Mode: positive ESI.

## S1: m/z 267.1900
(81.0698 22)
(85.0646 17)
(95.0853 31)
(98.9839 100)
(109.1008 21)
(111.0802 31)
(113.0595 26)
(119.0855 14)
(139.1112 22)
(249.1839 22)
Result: Small ions: 119.0855 C9H11+, 109.1008 C8H13+, 95.0853 C7H11+, 81.0698 C6H9+. tR 620 s.

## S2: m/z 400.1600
(301.1058 52) C17H17O5+ (CH9NO4 lost)
(319.0803 42) C16H15O7+ (C2H11NO2 lost)
(319.1172 54) C17H19O6+ (CH7NO3 lost)
(329.1009 33) C18H17O6+ (H9NO3 lost)
(337.0908 33) C16H17O8+ (C2H9NO lost)
(347.1123 76) C18H19O7+ (2 H2O + NH3 lost)
(365.0858 72)
(365.1238 100)
(383.0885 41)
(383.1388 56)
Result: Likely formula C18H22O9 ([M+NH4]+, ion C18H26NO9+). Confidence 0.99. tR 133 s.

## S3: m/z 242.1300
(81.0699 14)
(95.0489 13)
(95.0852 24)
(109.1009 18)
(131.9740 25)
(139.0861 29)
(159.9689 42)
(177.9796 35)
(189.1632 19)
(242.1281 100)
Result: Small ions: 139.0861 C7H11N2O+, 109.1009 C8H13+, 95.0852 C7H11+, 95.0489 C6H7O+, 81.0699 C6H9+. tR 588 s.

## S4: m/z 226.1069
(84.0819 13)
(137.0593 68) C8H9O2+ (C3H7NO2 lost)
(138.0908 7) C8H12NO+ (C3H4O3 lost)
(166.0853 15) C9H12NO2+ (C2H4O2 lost)
(180.0842 14)
(180.1018 22) C10H14NO2+ (CH2O2 lost)
(190.0846 8)
(208.0962 98) C11H14NO3+ (H2O lost)
(209.0802 13) C11H13O4+ (NH3 lost)
(226.1066 100) C11H16NO4+ precursor
Result: Likely formula C11H15NO4 ([M+H]+, ion C11H16NO4+). Confidence 0.88. tR 184 s.

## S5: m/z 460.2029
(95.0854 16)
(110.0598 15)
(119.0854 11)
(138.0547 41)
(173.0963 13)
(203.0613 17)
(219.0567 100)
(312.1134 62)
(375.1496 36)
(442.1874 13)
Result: Small ions: 138.0547 C7H8NO2+, 119.0854 C9H11+, 110.0598 C6H8NO+, 95.0854 C7H11+. tR 562 s.

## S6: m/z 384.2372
(201.1267 74) C14H17O+
(285.1839 39) C19H25O2+ (CH9NO4 lost)
(303.1940 47) C19H27O3+ (CH7NO3 lost)
(317.1735 38) C19H25O4+ (CH9NO2 lost)
(331.1900 74) C20H27O4+ (2 H2O + NH3 lost)
(335.1844 45) C19H27O5+ (CH7NO lost)
(343.1548 38)
(343.1867 41)
(349.1999 100) C20H29O5+ (H2O + NH3 lost)
(367.2133 38)
Result: [M+NH4]+ of C20H30O6, probably CC1CCC2(C)C(CC(O)C(O)C23CO3)C1(C)CCC1=CC(O)OC1=O. Confidence 0.83. tR 516 s.
Structure candidates for C20H30O6 [M+NH4]+, most likely first: CC1CCC2(C)C(CC(O)C(O)C23CO3)C1(C)CCC1=CC(O)OC1=O: 83%; something else: 17%

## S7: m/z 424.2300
(95.0854 40) C7H11+
(119.0851 42) C9H11+
(325.1795 37) C21H25O3+ (CH9NO4 lost)
(329.1719 37)
(343.1895 69) C21H27O4+ (CH7NO3 lost)
(347.1844 65) C20H27O5+ (C2H7NO2 lost)
(371.1844 76) C22H27O5+ (2 H2O + NH3 lost)
(389.1957 83) C22H29O6+ (H2O + NH3 lost)
(392.2158 100)
(407.2096 60)
Result: Likely formula C22H30O7 ([M+NH4]+, ion C22H34NO7+). Confidence 0.92. tR 455 s.

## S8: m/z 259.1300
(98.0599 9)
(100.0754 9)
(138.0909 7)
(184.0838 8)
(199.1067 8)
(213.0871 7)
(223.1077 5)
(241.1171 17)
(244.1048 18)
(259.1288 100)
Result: Neutral losses: 2 H2O to 223.1077, C2H6O to 213.0871. Small ions: 138.0909 C8H12NO+, 100.0754 C5H10NO+, 98.0599 C5H8NO+. tR 52 s.
